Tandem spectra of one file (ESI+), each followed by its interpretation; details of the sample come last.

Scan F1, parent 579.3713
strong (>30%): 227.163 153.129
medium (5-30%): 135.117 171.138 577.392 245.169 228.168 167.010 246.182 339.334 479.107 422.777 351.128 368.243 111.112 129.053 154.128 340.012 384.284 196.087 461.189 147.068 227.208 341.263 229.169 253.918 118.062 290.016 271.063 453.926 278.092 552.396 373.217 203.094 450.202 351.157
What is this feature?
Small ions: 171.138 C10H19O2+, 135.117 C10H15+. Formula: undetermined. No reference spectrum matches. Retention time: 6.9 min.

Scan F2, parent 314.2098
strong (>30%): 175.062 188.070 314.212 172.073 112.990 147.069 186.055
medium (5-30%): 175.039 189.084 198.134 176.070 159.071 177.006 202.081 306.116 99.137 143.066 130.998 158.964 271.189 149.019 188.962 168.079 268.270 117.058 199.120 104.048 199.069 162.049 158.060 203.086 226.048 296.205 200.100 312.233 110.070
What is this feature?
C20H28NO2+; most likely C20H27NO2 as [M+H]+. No structure assigned. Some main peaks are unassigned, so the spectrum may be mixed. Retention time: 7.3 min.

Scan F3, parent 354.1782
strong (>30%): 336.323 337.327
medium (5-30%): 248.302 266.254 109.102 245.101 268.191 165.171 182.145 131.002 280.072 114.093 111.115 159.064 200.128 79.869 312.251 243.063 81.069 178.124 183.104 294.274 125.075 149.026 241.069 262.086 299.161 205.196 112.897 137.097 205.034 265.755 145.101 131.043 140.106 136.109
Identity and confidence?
Small ions: 145.101 C11H13+, 137.097 C9H13O+. Formula: undetermined. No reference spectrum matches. Retention time: 7.0 min.

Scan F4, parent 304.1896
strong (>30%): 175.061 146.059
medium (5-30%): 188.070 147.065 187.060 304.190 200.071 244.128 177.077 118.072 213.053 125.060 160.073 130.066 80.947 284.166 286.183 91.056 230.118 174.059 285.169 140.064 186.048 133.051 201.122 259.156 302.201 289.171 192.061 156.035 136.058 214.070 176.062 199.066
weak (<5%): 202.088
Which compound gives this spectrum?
Ion formula C18H26NO3+; adduct and structure open. Some main peaks are unassigned, so the spectrum may be mixed. Retention time: 10.4 min.

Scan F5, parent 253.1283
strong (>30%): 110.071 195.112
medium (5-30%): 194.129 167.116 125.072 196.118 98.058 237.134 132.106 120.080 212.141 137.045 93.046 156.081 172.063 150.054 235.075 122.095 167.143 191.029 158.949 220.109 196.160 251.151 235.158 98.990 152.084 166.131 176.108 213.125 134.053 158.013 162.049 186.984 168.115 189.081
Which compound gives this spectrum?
Formula candidates: C11H17N4O3+, score 0.57. The first would be C11H16N4O3 as [M+H]+. Assuming C11H17N4O3+: main product ions: 195.112 C10H15N2O2+, 194.129 C10H16N3O+, 150.054 C8H8NO2+, 137.045 C5H5N4O+, 122.095 C8H12N+, 120.080 C8H10N+, 110.071 C5H8N3+. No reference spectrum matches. Retention time: 0.4 min.

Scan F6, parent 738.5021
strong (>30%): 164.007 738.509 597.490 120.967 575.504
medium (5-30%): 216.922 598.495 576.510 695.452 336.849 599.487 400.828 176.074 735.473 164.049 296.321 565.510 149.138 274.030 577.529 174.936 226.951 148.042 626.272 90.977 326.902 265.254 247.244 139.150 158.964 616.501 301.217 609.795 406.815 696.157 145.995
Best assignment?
C39H74NNaO8P+; most likely C39H74NO8P as [M+Na]+. No structure assigned. Retention time: 13.3 min.

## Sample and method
Organism listed for the study: Homo sapiens
Instrument: maXis
Preparation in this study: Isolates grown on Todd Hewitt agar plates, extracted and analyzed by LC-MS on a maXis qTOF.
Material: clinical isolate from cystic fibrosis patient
Medium: Todd Hewitt agar
Dataset: CF Strains Todd Hewitt Agar
Repository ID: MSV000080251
